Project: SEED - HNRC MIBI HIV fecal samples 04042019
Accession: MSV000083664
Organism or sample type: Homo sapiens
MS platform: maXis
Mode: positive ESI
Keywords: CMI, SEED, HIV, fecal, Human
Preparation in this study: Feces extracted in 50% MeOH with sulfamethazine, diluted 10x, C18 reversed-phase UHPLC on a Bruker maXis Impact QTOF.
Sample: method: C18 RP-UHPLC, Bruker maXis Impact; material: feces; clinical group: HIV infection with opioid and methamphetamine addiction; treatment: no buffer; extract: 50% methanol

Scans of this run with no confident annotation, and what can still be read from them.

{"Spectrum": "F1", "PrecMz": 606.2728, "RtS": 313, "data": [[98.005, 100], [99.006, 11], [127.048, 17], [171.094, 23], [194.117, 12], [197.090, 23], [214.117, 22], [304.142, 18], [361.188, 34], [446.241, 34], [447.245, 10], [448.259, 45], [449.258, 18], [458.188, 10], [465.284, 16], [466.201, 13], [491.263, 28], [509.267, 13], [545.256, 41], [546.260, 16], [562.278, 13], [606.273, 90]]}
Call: Losses from the precursor: CO2 to 562.278. Small ions: 127.048 C5H7N2O2+.

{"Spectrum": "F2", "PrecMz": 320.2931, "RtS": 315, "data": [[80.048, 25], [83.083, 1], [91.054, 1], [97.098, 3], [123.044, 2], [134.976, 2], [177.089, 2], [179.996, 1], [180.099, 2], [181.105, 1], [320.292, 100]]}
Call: Ion formula probably C21H38NO+. Class: Pyridines and derivatives.
Peak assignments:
  320.292: C21H38NO+ precursor
  91.054: C7H7+
  80.048: C5H6N+

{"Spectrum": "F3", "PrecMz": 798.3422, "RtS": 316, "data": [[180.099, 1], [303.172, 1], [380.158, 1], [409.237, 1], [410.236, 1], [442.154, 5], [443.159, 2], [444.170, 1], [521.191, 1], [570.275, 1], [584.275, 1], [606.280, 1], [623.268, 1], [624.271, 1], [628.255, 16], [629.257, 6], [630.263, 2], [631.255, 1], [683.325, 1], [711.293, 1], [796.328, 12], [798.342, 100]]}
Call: [M+Na]+ of C40H53N7O5S2, probably Cobicistat, CC(C)c1nc(CN(C)C(=O)NC(CCN2CCOCC2)C(=O)NC(CCC(Cc2ccccc2)NC(=O)OCc2cncs2)Cc2ccccc2)cs1. Class: Carboxylic acids and derivatives.
Candidates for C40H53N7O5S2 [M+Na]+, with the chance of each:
  Cobicistat, CC(C)c1nc(CN(C)C(=O)NC(CCN2CCOCC2)C(=O)NC(CCC(Cc2ccccc2)NC(=O)OCc2cncs2)Cc2ccccc2)cs1: 0.87
  something else: 0.13

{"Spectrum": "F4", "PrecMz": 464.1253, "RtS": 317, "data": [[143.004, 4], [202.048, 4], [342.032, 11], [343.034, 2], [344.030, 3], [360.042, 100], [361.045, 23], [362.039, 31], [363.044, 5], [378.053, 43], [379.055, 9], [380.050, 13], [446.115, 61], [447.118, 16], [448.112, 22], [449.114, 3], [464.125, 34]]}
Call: [M+H]+ of C23H23ClFNO6; a weak lead is COc1cc2c(cc1C(O)c1cccc(Cl)c1F)c(=O)c(C(=O)O)cn2C(CO)C(C)C or something close to it. Class: Quinolines and derivatives.
Candidates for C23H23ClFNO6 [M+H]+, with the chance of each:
  COc1cc2c(cc1C(O)c1cccc(Cl)c1F)c(=O)c(C(=O)O)cn2C(CO)C(C)C: 0.30
  COc1cc2c(cc1Cc1ccc(O)c(Cl)c1F)c(=O)c(C(=O)O)cn2C(CO)C(C)C: 0.22
  COc1cc2c(cc1Cc1cccc(Cl)c1F)c(O)c(C(=O)O)c(=O)n2C(CO)C(C)C: 0.04
  something else: 0.44
Peak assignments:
  464.125: C23H24ClFNO6+ precursor
  446.115: C23H22ClFNO5+ (H2O lost)
  378.053: C18H14ClFNO5+ (C5H10O lost)
  362.039: C17H13ClNO6+ (C6H11F lost)
  360.042: C18H12ClFNO4+ (C5H12O2 lost)

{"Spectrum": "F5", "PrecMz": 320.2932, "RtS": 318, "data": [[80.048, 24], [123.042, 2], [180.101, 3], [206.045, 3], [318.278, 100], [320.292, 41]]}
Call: Ion formula probably C21H38NO+. This scan alone may not settle the call.

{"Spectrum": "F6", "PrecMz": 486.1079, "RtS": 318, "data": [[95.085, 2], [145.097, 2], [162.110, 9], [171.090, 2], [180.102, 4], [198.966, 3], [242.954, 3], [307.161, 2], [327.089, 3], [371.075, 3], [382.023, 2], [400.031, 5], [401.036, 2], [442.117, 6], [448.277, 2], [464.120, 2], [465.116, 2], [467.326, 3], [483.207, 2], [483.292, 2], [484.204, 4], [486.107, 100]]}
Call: C23H23ClFNNaO6+; most likely C23H23ClFNO6 as [M+Na]+. No structure assigned. Class: Quinolines and derivatives. This ion alone may not settle the call.
Peak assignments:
  486.107: C23H23ClFNNaO6+ precursor
  442.117: C22H23ClFNNaO4+ (CO2 lost)
  400.031: C18H13ClFNNaO5+ (C5H10O lost)
  180.102: C7H15FNO3+
  162.110: C7H16NO3+
  95.085: C7H11+

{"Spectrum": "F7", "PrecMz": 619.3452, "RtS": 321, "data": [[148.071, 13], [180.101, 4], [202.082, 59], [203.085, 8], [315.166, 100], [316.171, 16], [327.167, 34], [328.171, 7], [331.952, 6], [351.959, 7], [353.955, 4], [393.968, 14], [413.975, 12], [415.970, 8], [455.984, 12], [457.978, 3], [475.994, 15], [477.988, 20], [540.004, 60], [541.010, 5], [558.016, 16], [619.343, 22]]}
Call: Tentatively Stercobilinogen, CCC1C(=O)NC(Cc2[nH]c(Cc3[nH]c(CC4NC(=O)C(C)C4CC)c(C)c3CCC(=O)O)c(CCC(=O)O)c2C)C1C (C33H48N4O6, [M+Na]+). This scan alone may not settle the call.
Candidates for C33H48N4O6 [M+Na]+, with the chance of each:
  Stercobilinogen, CCC1C(=O)NC(Cc2[nH]c(Cc3[nH]c(CC4NC(=O)C(C)C4CC)c(C)c3CCC(=O)O)c(CCC(=O)O)c2C)C1C: 0.66
  something else: 0.34
Peak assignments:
  619.343: C33H48N4NaO6+ precursor
  202.082: C10H13NNaO2+
  180.101: C10H14NO2+

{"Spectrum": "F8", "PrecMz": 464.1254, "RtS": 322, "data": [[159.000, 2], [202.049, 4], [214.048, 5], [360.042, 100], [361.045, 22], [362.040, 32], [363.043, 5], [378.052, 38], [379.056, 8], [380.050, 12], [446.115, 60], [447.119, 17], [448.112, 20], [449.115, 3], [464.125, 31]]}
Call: The ion is C23H24ClFNO6+. Class: Quinolines and derivatives.
Peak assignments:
  464.125: C23H24ClFNO6+ precursor
  446.115: C23H22ClFNO5+ (H2O lost)
  378.052: C18H14ClFNO5+ (C5H10O lost)
  362.040: C17H13ClNO6+ (C6H11F lost)
  360.042: C18H12ClFNO4+ (C5H12O2 lost)

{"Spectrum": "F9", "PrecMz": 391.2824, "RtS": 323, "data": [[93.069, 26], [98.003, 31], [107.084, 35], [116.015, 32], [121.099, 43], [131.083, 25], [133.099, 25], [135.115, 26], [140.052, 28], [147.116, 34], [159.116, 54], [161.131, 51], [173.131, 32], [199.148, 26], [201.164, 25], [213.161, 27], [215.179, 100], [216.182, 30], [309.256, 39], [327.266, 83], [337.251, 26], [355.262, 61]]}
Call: The ion is C24H39O4+. Class: Steroids and steroid derivatives.
Peak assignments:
  355.262: C24H35O2+ (2 H2O lost)
  337.251: C24H33O+ (3 H2O lost)
  327.266: C23H35O+ (CH2O2 + H2O lost)
  309.256: C23H33+ (CH6O4 lost)
  213.161: C16H21+ (C8H18O4 lost)
  173.131: C13H17+
  161.131: C12H17+
  159.116: C12H15+
  147.116: C11H15+
  135.115: C10H15+
  133.099: C10H13+
  131.083: C10H11+
  121.099: C9H13+
  107.084: C8H11+
  93.069: C7H9+

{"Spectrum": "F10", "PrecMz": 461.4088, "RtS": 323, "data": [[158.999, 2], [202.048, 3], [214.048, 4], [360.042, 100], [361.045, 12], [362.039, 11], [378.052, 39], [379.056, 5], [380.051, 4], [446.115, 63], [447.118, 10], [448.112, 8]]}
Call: Ion formula probably C29H53N2O2+. This scan alone may not settle the call. Some main peaks are unassigned, so the spectrum may be mixed.

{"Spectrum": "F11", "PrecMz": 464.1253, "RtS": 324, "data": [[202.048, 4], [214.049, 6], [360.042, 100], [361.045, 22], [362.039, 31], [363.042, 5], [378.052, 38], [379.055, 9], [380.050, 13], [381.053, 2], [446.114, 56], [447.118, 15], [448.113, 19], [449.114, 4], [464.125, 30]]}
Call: [M+H]+ of C23H23ClFNO6; a weak lead is COc1cc2c(cc1C(O)c1cccc(Cl)c1F)c(=O)c(C(=O)O)cn2C(CO)C(C)C or something close to it. Class: Quinolines and derivatives.
Candidates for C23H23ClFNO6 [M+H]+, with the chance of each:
  COc1cc2c(cc1C(O)c1cccc(Cl)c1F)c(=O)c(C(=O)O)cn2C(CO)C(C)C: 0.30
  COc1cc2c(cc1Cc1ccc(O)c(Cl)c1F)c(=O)c(C(=O)O)cn2C(CO)C(C)C: 0.22
  COc1cc2c(cc1Cc1cccc(Cl)c1F)c(O)c(C(=O)O)c(=O)n2C(CO)C(C)C: 0.04
  something else: 0.44
Peak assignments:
  464.125: C23H24ClFNO6+ precursor
  446.114: C23H22ClFNO5+ (H2O lost)
  378.052: C18H14ClFNO5+ (C5H10O lost)
  362.039: C17H13ClNO6+ (C6H11F lost)
  360.042: C18H12ClFNO4+ (C5H12O2 lost)

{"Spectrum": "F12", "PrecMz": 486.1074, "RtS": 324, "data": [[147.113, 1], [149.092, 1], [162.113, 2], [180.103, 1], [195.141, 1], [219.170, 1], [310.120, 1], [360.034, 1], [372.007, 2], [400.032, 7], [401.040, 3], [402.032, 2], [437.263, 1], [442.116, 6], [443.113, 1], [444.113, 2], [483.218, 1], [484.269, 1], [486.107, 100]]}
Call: C23H23ClFNNaO6+; most likely C23H23ClFNO6 as [M+Na]+. No structure assigned. Class: Quinolines and derivatives. This ion alone may not settle the call.
Peak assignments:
  486.107: C23H23ClFNNaO6+ precursor
  444.113: C23H23ClNO6+ (FNa lost)
  442.116: C22H23ClFNNaO4+ (CO2 lost)
  149.092: C8H14NaO+

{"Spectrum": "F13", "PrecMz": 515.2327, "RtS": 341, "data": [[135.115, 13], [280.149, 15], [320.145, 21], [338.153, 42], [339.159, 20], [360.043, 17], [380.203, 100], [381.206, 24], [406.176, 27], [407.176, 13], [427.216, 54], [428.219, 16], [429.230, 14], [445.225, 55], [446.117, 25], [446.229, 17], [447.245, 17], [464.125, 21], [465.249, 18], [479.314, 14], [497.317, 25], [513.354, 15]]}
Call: C31H32FN2O4+; most likely C31H31FN2O4 as [M+H]+. No structure assigned. This scan alone may not settle the call.
Candidates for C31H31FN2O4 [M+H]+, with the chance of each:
  CC(C)c1c(C(=O)Nc2ccc(O)cc2)c(-c2ccccc2)c(-c2ccc(F)cc2)n1CCCCC(=O)O (in silico): 0.12
  something else: 0.88
Peak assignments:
  429.230: C28H30FN2O+ (C3H2O3 lost)
  338.153: C21H21FNO2+ (C10H11NO2 lost)
  280.149: C15H22NO4+
  135.115: C10H15+

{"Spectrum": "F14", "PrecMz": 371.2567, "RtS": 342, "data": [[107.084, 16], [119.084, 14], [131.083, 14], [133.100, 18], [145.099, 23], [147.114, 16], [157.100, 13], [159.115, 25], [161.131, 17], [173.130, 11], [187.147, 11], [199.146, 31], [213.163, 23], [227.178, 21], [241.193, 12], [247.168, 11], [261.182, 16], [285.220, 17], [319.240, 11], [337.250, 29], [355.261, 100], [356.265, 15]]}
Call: The ion is C24H35O3+. Class: Steroids and steroid derivatives.
Peak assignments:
  285.220: C20H29O+ (C4H6O2 lost)
  261.182: C17H25O2+ (C7H10O lost)
  247.168: C16H23O2+ (C8H12O lost)
  241.193: C18H25+ (C6H10O3 lost)
  227.178: C17H23+ (C7H12O3 lost)
  213.163: C16H21+ (C8H14O3 lost)
  199.146: C15H19+ (C9H16O3 lost)
  187.147: C14H19+ (C10H16O3 lost)
  173.130: C13H17+ (C11H18O3 lost)
  161.131: C12H17+
  159.115: C12H15+
  157.100: C12H13+
  147.114: C11H15+
  145.099: C11H13+
  133.100: C10H13+
  131.083: C10H11+
  119.084: C9H11+
  107.084: C8H11+

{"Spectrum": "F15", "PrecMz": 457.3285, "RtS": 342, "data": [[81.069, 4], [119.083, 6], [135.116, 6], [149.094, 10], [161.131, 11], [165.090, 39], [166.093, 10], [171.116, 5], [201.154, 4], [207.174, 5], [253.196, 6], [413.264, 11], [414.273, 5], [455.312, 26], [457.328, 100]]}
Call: Ion formula probably C27H46NaO4+. This scan alone may not settle the call.
Peak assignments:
  457.328: C27H46NaO4+ precursor
  413.264: C24H38NaO4+ (C3H8 lost)
  207.174: C14H23O+
  171.116: C13H15+
  165.090: C10H13O2+
  161.131: C12H17+
  149.094: C10H13O+
  135.116: C10H15+
  81.069: C6H9+
